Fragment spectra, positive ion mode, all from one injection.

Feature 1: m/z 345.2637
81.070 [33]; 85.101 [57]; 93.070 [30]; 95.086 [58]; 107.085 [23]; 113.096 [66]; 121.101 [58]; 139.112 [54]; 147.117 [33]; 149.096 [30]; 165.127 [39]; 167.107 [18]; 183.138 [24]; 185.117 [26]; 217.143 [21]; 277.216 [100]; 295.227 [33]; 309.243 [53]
Losses from the precursor: 2 H2O to 309.243. Fragments: 277.216 C18H29O2+, 113.096 C7H13O+, 95.086 C7H11+. A weak lead: FA 18:1;O3 methyl ester, C19H36O5, [M+H]+. Observed at 10.2 min.

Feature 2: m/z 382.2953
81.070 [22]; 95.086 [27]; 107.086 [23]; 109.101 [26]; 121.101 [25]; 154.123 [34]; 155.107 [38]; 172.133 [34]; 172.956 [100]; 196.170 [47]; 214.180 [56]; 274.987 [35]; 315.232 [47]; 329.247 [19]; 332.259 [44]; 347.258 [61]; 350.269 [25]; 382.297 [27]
Losses from the precursor: CH4O to 350.269, H2O + NH3 to 347.258. Fragments: 347.258 C22H35O3+, 214.180 C12H24NO2+, 196.170 C12H22NO+. The ion is C22H40NO4+. Observed at 10.0 min.

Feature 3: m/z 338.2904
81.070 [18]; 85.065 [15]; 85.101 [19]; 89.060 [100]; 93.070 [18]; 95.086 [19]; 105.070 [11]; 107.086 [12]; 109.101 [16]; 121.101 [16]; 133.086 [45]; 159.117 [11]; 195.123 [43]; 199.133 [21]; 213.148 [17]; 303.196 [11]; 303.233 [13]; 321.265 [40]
Losses from the precursor: NH3 to 321.265. Low-mass fragments fit 95.086 C7H11+, 89.060 C4H9O2+, 85.101 C6H13+. Commonly read as 89.060 (polyethylene glycol unit), though other structures fit. Formula: undetermined. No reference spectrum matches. Observed at 10.1 min.

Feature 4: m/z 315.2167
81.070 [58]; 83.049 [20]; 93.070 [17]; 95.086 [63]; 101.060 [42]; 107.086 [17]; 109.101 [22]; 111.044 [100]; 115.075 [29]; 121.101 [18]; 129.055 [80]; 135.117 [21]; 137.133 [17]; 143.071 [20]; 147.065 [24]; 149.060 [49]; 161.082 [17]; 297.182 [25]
Main product ions: 129.055 C6H9O3+, 111.044 C6H7O2+. Likely formula C17H30O5 ([M+H]+, ion C17H31O5+). Observed at 10.0 min.

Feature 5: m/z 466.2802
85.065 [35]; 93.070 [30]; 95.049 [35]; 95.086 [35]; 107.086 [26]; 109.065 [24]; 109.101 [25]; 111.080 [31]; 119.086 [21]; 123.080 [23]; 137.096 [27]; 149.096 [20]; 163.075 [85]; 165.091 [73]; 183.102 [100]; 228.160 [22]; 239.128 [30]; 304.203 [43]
Fragments: 183.102 C10H15O3+, 165.091 C10H13O2+, 163.075 C10H11O2+, 85.065 C5H9O+. Ion formula probably C25H40NO7+. Observed at 10.2 min.

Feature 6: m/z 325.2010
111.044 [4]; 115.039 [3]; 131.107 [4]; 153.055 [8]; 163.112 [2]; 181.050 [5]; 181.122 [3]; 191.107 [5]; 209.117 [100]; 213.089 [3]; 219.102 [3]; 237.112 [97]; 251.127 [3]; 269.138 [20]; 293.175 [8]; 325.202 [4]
Losses from the precursor: C4H8 to 269.138. Fragments: 269.138 C14H21O5+, 237.112 C13H17O4+, 209.117 C12H17O3+. Likely formula C18H28O5 ([M+H]+, ion C18H29O5+). Observed at 10.2 min.

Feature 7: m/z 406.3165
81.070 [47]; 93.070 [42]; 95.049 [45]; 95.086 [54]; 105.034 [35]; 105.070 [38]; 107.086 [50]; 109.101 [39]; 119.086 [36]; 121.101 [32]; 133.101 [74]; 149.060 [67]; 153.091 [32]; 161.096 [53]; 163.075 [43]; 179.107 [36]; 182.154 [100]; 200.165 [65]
Ion formula probably C21H44NO6+. This ion alone may not settle the call. Observed at 10.1 min.

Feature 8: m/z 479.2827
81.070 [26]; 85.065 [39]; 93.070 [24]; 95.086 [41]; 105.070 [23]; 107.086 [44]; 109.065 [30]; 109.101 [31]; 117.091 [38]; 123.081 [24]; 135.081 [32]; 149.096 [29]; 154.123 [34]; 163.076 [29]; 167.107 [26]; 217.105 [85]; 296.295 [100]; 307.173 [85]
Low-mass fragments fit 107.086 C8H11+, 95.086 C7H11+, 85.065 C5H9O+. Formula: undetermined. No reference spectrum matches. Observed at 10.2 min.

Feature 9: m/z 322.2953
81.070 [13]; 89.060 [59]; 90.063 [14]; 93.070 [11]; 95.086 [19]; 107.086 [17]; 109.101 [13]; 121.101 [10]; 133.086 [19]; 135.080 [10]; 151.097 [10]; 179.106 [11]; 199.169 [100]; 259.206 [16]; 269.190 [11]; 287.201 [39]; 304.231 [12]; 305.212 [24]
Peaks explained: 109.101 C8H13+, 107.086 C8H11+, 95.086 C7H11+, 81.070 C6H9+. Ion formula probably C17H40NO4+. Much of the strong signal is not assigned to this ion. Observed at 10.1 min.

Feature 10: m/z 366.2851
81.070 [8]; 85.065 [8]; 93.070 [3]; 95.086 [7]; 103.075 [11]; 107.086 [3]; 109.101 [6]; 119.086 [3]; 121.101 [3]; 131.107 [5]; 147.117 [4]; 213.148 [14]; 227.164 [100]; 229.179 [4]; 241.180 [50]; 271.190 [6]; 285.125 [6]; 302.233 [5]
Ion formula probably C18H40NO6+. A better scan would help confirm this. Much of the strong signal is not assigned to this ion. Observed at 10.2 min.

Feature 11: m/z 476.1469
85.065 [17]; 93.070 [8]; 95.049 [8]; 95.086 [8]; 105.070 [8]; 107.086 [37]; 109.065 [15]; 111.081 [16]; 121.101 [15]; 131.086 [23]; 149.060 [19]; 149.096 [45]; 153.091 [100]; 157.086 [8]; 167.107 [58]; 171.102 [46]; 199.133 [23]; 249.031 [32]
Low-mass fragments fit 171.102 C9H15O3+, 167.107 C10H15O2+, 153.091 C9H13O2+. Candidate ion formulas, none certain: C23H27NO8P+ (score 0.35, explains 100%). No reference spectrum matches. Observed at 10.0 min.

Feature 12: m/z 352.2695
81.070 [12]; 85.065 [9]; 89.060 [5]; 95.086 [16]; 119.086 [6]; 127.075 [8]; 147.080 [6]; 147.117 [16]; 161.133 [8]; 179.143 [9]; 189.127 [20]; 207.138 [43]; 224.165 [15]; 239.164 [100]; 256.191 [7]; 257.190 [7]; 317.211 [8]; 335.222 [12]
Ion formula probably C17H38NO6+. This ion alone may not settle the call. Observed at 10.0 min.

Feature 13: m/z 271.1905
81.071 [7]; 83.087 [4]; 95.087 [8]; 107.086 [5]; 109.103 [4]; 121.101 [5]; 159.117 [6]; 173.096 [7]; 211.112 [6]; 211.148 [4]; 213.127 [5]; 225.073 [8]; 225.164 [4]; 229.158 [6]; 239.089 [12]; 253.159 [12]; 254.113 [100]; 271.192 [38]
The ion is C15H27O4+. A better scan would help confirm this. Observed at 10.1 min.

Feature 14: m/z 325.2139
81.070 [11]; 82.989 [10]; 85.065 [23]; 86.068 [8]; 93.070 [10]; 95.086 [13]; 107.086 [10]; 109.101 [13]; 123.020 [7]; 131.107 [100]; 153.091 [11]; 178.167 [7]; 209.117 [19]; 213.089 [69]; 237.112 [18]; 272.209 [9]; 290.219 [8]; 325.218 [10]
Ion formula probably C15H34O5P+. A better scan would help confirm this. Observed at 10.2 min.

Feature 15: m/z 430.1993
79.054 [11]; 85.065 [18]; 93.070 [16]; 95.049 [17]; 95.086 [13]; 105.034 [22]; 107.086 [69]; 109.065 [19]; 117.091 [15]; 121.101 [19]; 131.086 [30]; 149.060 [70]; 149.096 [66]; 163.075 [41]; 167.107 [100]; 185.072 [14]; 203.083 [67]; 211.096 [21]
Low-mass fragments fit 167.107 C10H15O2+, 149.096 C10H13O+, 107.086 C8H11+. Candidate ion formulas, none certain: C20H33NO7P+ (score 0.15, explains 100%). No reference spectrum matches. Observed at 10.2 min.

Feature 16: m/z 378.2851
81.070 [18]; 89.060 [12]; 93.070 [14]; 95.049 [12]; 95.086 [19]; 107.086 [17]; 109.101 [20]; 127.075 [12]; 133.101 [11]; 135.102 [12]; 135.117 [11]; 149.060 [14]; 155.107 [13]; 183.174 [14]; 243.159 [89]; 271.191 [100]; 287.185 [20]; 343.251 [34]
The ion is C19H40NO6+. A better scan would help confirm this. Observed at 10.1 min.

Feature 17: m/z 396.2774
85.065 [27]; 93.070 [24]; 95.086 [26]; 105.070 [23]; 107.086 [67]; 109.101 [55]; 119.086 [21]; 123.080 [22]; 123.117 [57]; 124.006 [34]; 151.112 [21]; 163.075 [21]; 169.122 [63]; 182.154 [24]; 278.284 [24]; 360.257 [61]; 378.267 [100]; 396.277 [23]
Losses from the precursor: H2O to 378.267, 2 H2O to 360.257. Assigned ions: 378.267 C19H40NO4S+, 107.086 C8H11+. Likely formula C19H41NO5S ([M+H]+, ion C19H42NO5S+). Observed at 10.0 min.

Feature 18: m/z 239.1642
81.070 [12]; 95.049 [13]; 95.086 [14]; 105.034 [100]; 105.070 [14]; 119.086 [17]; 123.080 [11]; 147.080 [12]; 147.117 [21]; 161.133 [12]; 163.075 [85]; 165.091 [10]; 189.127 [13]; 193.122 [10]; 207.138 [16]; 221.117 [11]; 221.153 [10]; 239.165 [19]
Losses from the precursor: H2O to 221.153, CH4O to 207.138, C2H6O to 193.122. Assigned ions: 207.138 C13H19O2+, 147.117 C11H15+, 119.086 C9H11+, 105.034 C7H5O+. Likely formula C14H22O3 ([M+H]+, ion C14H23O3+). Observed at 10.0 min.

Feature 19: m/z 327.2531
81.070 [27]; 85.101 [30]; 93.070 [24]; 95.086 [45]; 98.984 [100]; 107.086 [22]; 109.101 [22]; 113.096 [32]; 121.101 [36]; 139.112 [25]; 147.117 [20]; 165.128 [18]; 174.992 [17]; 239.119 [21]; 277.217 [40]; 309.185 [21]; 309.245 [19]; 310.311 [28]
Peaks explained: 277.217 C18H29O2+, 113.096 C7H13O+, 95.086 C7H11+, 85.101 C6H13+. Likely formula C19H34O4 ([M+H]+, ion C19H35O4+). Observed at 10.2 min.

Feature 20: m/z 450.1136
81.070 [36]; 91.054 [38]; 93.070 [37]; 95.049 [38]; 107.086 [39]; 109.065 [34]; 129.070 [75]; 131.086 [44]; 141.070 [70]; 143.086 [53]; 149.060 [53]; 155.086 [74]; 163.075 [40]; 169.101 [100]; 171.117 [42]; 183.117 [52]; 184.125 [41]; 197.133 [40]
Candidate ion formulas, none certain: C28H17FNO4+ (score 0.51, explains 100%). If right, neutral C28H16FNO4, [M+H]+. If C28H17FNO4+: peaks explained: 141.070 C11H9+, 129.070 C10H9+, 95.049 C6H7O+, 91.054 C7H7+. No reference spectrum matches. Observed at 10.0 min.

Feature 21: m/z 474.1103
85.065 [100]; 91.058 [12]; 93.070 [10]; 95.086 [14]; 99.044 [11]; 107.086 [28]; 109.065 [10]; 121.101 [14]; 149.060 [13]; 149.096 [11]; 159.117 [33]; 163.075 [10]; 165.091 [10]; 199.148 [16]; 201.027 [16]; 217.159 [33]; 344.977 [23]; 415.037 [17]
Losses from the precursor: C3H9N to 415.037. Low-mass fragments fit 159.117 C12H15+, 107.086 C8H11+, 85.065 C5H9O+. Candidate ion formulas, none certain: C16H28NO11S2+ (score 0.48, explains 94%). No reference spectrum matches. Observed at 10.0 min.

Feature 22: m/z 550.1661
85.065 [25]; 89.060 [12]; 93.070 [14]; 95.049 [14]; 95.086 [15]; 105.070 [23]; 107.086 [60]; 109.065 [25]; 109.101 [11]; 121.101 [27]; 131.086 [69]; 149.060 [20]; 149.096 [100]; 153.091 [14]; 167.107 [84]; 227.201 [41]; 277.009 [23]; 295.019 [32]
Low-mass fragments fit 167.107 C10H15O2+, 149.096 C10H13O+, 131.086 C10H11+. Formula: undetermined. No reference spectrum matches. Observed at 10.2 min.

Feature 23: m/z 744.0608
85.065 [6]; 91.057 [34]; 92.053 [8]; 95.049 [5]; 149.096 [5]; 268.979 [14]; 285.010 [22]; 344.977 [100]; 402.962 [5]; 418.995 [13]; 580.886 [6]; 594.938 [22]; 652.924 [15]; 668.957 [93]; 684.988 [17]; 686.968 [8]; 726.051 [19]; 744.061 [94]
Losses from the precursor: H2O to 726.051, C3H9N to 684.988. Low-mass fragments fit 95.049 C6H7O+, 85.065 C5H9O+. Formula: undetermined. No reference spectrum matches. Observed at 10.2 min.

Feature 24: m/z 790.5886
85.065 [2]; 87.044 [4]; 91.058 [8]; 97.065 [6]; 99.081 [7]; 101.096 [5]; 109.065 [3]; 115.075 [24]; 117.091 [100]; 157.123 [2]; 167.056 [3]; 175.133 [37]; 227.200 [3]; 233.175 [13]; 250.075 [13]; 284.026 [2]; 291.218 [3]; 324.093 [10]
Peaks explained: 233.175 C12H25O4+, 175.133 C9H19O3+, 117.091 C6H13O2+, 115.075 C6H11O2+, 99.081 C6H11O+, 97.065 C6H9O+. Likely CC(O)COC(C)COC(C)COC(C)COC(C)COC(C)COC(C)COC(C)COC(C)COC(C)COC(C)COC(C)COC(C)CO (C39H80O14, [M+NH4]+). Likely class: Organooxygen compounds. Observed at 10.2 min.
Candidates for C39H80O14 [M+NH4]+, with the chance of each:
  CC(O)COC(C)COC(C)COC(C)COC(C)COC(C)COC(C)COC(C)COC(C)COC(C)COC(C)COC(C)COC(C)CO 0.74
  other 0.26

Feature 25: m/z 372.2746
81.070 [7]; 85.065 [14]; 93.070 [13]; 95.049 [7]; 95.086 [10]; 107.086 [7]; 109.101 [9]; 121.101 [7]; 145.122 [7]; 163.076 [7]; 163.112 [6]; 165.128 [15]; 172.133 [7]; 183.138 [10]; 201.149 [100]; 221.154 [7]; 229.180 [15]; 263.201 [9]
Fragments: 229.180 C13H25O3+, 201.149 C11H21O3+, 165.128 C11H17O+, 85.065 C5H9O+. Ion formula probably C20H38NO5+. Observed at 10.1 min.

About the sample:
Source given for the study: environmental samples
MS platform: Q Exactive
Study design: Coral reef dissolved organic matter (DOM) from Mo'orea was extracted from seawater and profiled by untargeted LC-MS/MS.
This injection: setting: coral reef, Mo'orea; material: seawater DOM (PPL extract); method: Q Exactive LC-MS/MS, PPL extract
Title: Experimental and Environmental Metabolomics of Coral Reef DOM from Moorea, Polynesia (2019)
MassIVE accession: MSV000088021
